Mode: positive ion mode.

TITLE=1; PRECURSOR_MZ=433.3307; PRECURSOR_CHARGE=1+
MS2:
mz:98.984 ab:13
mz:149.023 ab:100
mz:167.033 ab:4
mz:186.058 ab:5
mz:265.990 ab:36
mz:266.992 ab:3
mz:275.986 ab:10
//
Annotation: Ion C27H45O4+, likely [M+H]+ of C27H44O4; structure open. Likely class: Benzene and substituted derivatives. (p = 0.77). tR 14.0 min.
Ranked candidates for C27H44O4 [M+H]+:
- 2-O-decyl 1-O-nonyl benzene-1,2-dicarboxylate, CCCCCCCCCCOC(=O)c1ccccc1C(=O)OCCCCCCCCC 10%
- other 90%

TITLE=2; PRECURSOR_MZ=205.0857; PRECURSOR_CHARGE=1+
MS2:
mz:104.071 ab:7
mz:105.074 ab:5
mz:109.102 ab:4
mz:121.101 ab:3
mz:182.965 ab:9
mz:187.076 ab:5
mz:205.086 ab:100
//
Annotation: Neutral losses: H2O to 187.076. Tentative composition C12H13O3+. This scan alone may not settle the call. tR 13.3 min.

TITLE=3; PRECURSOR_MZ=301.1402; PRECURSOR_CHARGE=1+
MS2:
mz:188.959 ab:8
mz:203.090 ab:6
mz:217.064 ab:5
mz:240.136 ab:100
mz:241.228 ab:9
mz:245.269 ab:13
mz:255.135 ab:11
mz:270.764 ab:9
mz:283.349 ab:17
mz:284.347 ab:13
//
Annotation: Neutral losses: CH2O2 to 255.135. Tentative composition C16H22NaO4+. This scan alone may not settle the call. (p = 0.83). tR 13.7 min.
Ranked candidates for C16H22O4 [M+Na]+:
- Dibutyl phthalate, CCCCOC(=O)c1ccccc1C(=O)OCCCC 20%
- MEHP, CCCCC(CC)COC(=O)c1ccccc1C(=O)O 5%
- Diisobutyl phthalate, CC(C)COC(=O)c1ccccc1C(=O)OCC(C)C 3%
- other 72%

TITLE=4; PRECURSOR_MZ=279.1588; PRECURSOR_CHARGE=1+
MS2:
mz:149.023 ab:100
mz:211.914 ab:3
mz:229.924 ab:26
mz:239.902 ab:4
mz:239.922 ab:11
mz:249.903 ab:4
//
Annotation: Tentatively Dibutyl phthalate, CCCCOC(=O)c1ccccc1C(=O)OCCCC or a related isomer (C16H22O4, [M+H]+). (p = 0.54). tR 13.3 min.
Ranked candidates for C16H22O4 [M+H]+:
- Dibutyl phthalate, CCCCOC(=O)c1ccccc1C(=O)OCCCC 35%
- other 65%

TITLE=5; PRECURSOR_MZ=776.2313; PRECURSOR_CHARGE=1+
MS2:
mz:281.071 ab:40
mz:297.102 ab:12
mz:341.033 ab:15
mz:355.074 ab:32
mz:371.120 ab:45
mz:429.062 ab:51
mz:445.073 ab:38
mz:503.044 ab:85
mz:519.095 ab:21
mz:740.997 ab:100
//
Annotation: Reads as siloxane background ion. This scan alone may not settle the call. (p = 0.93). tR 13.7 min.

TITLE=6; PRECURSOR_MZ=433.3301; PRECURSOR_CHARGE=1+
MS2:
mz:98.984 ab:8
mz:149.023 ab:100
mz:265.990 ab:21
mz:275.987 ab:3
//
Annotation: Ion C27H45O4+, likely [M+H]+ of C27H44O4; structure open. Likely class: Benzene and substituted derivatives. (p = 0.77). tR 14.2 min.
Ranked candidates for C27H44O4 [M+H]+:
- 2-O-decyl 1-O-nonyl benzene-1,2-dicarboxylate, CCCCCCCCCCOC(=O)c1ccccc1C(=O)OCCCCCCCCC 10%
- other 90%

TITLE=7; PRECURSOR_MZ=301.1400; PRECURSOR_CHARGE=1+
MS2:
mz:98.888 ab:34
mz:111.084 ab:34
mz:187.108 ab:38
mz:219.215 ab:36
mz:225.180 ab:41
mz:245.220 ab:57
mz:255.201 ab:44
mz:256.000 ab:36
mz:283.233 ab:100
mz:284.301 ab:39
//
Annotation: Composition C16H22NaO4+; not identified further. This ion alone may not settle the call. Some main peaks are unassigned, so the spectrum may be mixed. tR 14.1 min.

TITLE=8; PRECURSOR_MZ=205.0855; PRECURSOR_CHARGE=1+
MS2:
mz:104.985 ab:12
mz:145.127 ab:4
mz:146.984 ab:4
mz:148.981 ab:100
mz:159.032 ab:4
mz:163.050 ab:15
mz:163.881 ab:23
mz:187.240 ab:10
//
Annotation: Tentative composition C12H13O3+. This scan alone may not settle the call. Some main peaks are unassigned, so the spectrum may be mixed. tR 14.1 min.

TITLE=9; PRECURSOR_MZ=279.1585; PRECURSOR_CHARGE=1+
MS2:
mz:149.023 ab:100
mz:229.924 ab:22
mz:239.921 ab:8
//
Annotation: Ion C16H23O4+, likely [M+H]+ of C16H22O4; structure open. Likely class: Benzene and substituted derivatives. This scan alone may not settle the call. (p = 0.89). tR 14.2 min.
Ranked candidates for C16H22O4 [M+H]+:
- Dibutyl phthalate, CCCCOC(=O)c1ccccc1C(=O)OCCCC 29%
- Octyl hydrogen phthalate, CCCCCCCCOC(=O)c1ccccc1C(=O)O 5%
- Diisobutyl phthalate, CC(C)COC(=O)c1ccccc1C(=O)OCC(C)C 4%
- other 62%

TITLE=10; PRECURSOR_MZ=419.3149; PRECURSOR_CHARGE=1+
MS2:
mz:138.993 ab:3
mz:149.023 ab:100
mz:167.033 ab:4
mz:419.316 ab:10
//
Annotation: Ion C26H43O4+, likely [M+H]+ of C26H42O4; structure open. Likely class: Benzene and substituted derivatives. (p = 0.84). tR 13.3 min.
Ranked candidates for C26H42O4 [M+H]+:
- Diisononyl phthalate, CC(C)CCCCCCOC(=O)c1ccccc1C(=O)OCCCCCCC(C)C 13%
- CCCCC(C)COC(=O)c1ccccc1C(=O)OCCC(C)CC(C)CCCC 8%
- Dinonyl phthalate, CCCCCCCCCOC(=O)c1ccccc1C(=O)OCCCCCCCCC 5%
- Octyl decyl phthalate, CCCCCCCCCCOC(=O)c1ccccc1C(=O)OCCCCCCCC 5%
- 1-O-heptyl 2-O-(9-methyldecyl) benzene-1,2-dicarboxylate, CCCCCCCOC(=O)c1ccccc1C(=O)OCCCCCCCCC(C)C 4%
- other 65%

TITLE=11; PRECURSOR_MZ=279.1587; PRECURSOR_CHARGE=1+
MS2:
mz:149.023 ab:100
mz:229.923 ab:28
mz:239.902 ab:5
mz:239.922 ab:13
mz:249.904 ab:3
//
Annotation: Ion C16H23O4+, likely [M+H]+ of C16H22O4; structure open. Likely class: Benzene and substituted derivatives. (p = 0.92). tR 13.5 min.
Ranked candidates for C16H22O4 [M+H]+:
- Dibutyl phthalate, CCCCOC(=O)c1ccccc1C(=O)OCCCC 30%
- Diisobutyl phthalate, CC(C)COC(=O)c1ccccc1C(=O)OCC(C)C 8%
- MEHP, CCCCC(CC)COC(=O)c1ccccc1C(=O)O 5%
- Octyl hydrogen phthalate, CCCCCCCCOC(=O)c1ccccc1C(=O)O 5%
- other 52%

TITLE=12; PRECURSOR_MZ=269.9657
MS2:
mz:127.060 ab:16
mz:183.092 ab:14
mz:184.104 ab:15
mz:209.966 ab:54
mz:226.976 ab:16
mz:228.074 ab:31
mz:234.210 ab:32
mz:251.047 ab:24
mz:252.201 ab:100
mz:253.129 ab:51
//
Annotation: Reads as inorganic or metal-containing ion. This scan alone may not settle the call. (p = 0.78). tR 13.2 min.

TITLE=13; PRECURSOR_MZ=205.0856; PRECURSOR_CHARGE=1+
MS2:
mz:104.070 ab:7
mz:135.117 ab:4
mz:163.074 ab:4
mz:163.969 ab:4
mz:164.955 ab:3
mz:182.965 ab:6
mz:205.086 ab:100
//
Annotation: Composition C12H13O3+; not identified further. This scan alone may not settle the call. tR 13.5 min.

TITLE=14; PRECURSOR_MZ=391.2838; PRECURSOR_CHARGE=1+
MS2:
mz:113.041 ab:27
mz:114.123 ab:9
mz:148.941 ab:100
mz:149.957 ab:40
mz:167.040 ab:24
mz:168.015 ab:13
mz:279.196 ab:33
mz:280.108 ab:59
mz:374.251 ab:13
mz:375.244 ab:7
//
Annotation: Tentative composition C24H39O4+. This scan alone may not settle the call. Some main peaks are unassigned, so the spectrum may be mixed. tR 13.4 min.

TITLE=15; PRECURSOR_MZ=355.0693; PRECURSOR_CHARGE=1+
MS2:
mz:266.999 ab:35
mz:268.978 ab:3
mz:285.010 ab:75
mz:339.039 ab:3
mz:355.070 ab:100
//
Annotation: Reads as siloxane background ion. (p = 0.95). tR 13.6 min.

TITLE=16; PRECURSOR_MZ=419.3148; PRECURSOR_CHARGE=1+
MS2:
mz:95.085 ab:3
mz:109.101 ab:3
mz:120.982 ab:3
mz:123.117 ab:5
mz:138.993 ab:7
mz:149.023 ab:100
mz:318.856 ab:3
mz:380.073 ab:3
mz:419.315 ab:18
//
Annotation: Fragment formulas: 149.023 C8H5O3+, 123.117 C9H15+. Ion C26H43O4+, likely [M+H]+ of C26H42O4; structure open. Likely class: Benzene and substituted derivatives. (p = 0.81). tR 13.1 min.
Ranked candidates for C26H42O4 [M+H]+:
- Diisononyl phthalate, CC(C)CCCCCCOC(=O)c1ccccc1C(=O)OCCCCCCC(C)C 10%
- Octyl decyl phthalate, CCCCCCCCCCOC(=O)c1ccccc1C(=O)OCCCCCCCC 6%
- Dinonyl phthalate, CCCCCCCCCOC(=O)c1ccccc1C(=O)OCCCCCCCCC 6%
- 1-O-dodecyl 2-O-(4-methylpentyl) benzene-1,2-dicarboxylate, CCCCCCCCCCCCOC(=O)c1ccccc1C(=O)OCCCC(C)C 5%
- bis(2-ethylheptyl) benzene-1,2-dicarboxylate, CCCCCC(CC)COC(=O)c1ccccc1C(=O)OCC(CC)CCCCC 4%
- other 69%

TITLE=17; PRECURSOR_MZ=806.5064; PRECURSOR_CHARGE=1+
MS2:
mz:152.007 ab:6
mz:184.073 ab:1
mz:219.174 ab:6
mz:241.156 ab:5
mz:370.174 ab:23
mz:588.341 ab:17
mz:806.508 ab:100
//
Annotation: Fragment formulas: 370.174 C18H25N3NaO4+, 152.007 C3H3N3NaO3+. Tentatively CC(C)Cc1cc(Cn2c(=O)n(Cc3cc(CC(C)C)c(O)c(C(C)(C)C)c3)c(=O)n(Cc3cc(CC(C)C)c(O)c(C(C)(C)C)c3)c2=O)cc(C(C)(C)C)c1O or a related isomer (C48H69N3O6, [M+Na]+). Likely class: Benzene and substituted derivatives. (p = 0.51). tR 14.2 min.
Ranked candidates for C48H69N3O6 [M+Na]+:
- Irganox 3114, CC(C)(C)c1cc(Cn2c(=O)n(Cc3cc(C(C)(C)C)c(O)c(C(C)(C)C)c3)c(=O)n(Cc3cc(C(C)(C)C)c(O)c(C(C)(C)C)c3)c2=O)cc(C(C)(C)C)c1O 30%
- CC(C)Cc1cc(Cn2c(=O)n(Cc3cc(CC(C)C)c(O)c(C(C)(C)C)c3)c(=O)n(Cc3cc(CC(C)C)c(O)c(C(C)(C)C)c3)c2=O)cc(C(C)(C)C)c1O 3%
- other 67%

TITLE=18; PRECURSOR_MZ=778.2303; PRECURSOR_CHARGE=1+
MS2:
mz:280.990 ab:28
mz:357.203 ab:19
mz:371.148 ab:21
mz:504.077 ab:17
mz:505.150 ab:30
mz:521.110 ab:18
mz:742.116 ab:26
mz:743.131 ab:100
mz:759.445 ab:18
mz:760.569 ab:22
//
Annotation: Reads as siloxane background ion. This scan alone may not settle the call. (p = 0.93). tR 13.8 min.

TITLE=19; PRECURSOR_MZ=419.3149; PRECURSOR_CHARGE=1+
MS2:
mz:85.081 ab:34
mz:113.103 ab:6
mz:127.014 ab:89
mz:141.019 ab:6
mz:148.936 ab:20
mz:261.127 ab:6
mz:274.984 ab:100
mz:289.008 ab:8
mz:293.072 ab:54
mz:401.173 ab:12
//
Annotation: Composition C26H43O4+; not identified further. This scan alone may not settle the call. Some main peaks are unassigned, so the spectrum may be mixed. tR 13.3 min.

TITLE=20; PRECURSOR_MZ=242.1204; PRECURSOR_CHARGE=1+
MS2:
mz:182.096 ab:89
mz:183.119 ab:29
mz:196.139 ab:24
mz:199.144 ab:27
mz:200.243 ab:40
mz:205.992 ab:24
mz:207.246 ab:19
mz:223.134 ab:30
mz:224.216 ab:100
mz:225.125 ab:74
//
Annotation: Tentative composition C12H20NO2S+. This scan alone may not settle the call. Some main peaks are unassigned, so the spectrum may be mixed. tR 13.6 min.

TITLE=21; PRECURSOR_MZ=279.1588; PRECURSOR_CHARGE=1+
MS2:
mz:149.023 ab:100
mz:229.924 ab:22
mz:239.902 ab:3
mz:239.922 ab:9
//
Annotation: Ion C16H23O4+, likely [M+H]+ of C16H22O4; structure open. Likely class: Benzene and substituted derivatives. (p = 0.92). tR 14.0 min.
Ranked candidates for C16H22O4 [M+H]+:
- Dibutyl phthalate, CCCCOC(=O)c1ccccc1C(=O)OCCCC 30%
- Diisobutyl phthalate, CC(C)COC(=O)c1ccccc1C(=O)OCC(C)C 8%
- MEHP, CCCCC(CC)COC(=O)c1ccccc1C(=O)O 5%
- Octyl hydrogen phthalate, CCCCCCCCOC(=O)c1ccccc1C(=O)O 5%
- other 52%

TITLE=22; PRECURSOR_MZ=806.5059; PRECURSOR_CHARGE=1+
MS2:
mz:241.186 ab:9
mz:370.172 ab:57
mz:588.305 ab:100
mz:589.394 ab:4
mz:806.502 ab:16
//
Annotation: Ion C48H69N3NaO6+, likely [M+Na]+ of C48H69N3O6; structure open. Likely class: Benzene and substituted derivatives. This scan alone may not settle the call. (p = 0.75). tR 14.1 min.
Ranked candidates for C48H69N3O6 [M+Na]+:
- Irganox 3114, CC(C)(C)c1cc(Cn2c(=O)n(Cc3cc(C(C)(C)C)c(O)c(C(C)(C)C)c3)c(=O)n(Cc3cc(C(C)(C)C)c(O)c(C(C)(C)C)c3)c2=O)cc(C(C)(C)C)c1O 30%
- other 70%

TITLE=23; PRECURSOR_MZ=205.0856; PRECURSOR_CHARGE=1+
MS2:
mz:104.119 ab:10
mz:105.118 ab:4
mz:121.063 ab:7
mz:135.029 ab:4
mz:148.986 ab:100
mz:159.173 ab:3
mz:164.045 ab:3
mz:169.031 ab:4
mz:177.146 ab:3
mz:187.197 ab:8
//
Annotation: Composition C12H13O3+; not identified further. This scan alone may not settle the call. Some main peaks are unassigned, so the spectrum may be mixed. tR 13.5 min.

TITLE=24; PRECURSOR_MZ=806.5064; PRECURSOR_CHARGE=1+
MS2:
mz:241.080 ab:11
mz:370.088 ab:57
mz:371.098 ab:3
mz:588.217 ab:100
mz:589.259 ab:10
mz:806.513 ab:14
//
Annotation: Tentative composition C48H69N3NaO6+. This scan alone may not settle the call. Some main peaks are unassigned, so the spectrum may be mixed. tR 14.2 min.

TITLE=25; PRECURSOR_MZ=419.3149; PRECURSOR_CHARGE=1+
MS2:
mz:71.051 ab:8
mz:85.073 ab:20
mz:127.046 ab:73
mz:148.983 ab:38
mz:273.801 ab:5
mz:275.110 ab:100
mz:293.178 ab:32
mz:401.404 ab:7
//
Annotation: Tentative composition C26H43O4+. This scan alone may not settle the call. Some main peaks are unassigned, so the spectrum may be mixed. tR 13.8 min.

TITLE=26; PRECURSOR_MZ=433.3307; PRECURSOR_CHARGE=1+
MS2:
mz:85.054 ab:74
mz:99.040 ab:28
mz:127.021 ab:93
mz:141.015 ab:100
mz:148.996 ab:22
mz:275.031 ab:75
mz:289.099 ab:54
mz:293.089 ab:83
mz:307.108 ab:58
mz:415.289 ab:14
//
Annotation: Tentative composition C27H45O4+. This scan alone may not settle the call. Some main peaks are unassigned, so the spectrum may be mixed. tR 14.0 min.

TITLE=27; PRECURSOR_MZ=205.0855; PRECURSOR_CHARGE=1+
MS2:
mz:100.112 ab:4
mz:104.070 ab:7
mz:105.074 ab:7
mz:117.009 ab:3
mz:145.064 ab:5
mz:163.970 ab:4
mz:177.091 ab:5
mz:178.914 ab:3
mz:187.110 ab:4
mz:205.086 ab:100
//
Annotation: Neutral losses: CO to 177.091, C2H4O2 to 145.064. Assigned ions: 177.091 C11H13O2+, 145.064 C10H9O+. Tentative composition C12H13O3+. tR 14.1 min.

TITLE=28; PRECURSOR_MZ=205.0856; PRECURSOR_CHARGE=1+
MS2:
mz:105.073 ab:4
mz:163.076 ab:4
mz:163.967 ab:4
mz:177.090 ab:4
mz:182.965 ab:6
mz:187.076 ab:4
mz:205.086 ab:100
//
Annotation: Neutral losses: H2O to 187.076, C2H2O to 163.076. Tentative composition C12H13O3+. tR 13.9 min.

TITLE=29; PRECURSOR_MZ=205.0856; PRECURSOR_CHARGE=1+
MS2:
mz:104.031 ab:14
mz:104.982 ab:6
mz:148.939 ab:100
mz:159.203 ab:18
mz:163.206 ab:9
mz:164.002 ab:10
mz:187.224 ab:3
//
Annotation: Tentative composition C12H13O3+. This scan alone may not settle the call. Some main peaks are unassigned, so the spectrum may be mixed. tR 13.8 min.

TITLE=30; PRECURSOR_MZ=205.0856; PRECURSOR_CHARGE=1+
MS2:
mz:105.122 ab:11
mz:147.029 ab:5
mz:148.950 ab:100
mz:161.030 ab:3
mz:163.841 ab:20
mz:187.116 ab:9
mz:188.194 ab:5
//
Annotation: Tentative composition C12H13O3+. This scan alone may not settle the call. Some main peaks are unassigned, so the spectrum may be mixed. tR 13.9 min.

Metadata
Species: Homo sapiens
MS platform: LTQ Velos ETD
Study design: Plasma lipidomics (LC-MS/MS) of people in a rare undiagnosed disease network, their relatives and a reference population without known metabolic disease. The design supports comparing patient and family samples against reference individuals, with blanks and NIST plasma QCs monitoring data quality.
Method: LC-MS/MS lipidomics positive mode
Clinical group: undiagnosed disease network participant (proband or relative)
Material: blood plasma
Study: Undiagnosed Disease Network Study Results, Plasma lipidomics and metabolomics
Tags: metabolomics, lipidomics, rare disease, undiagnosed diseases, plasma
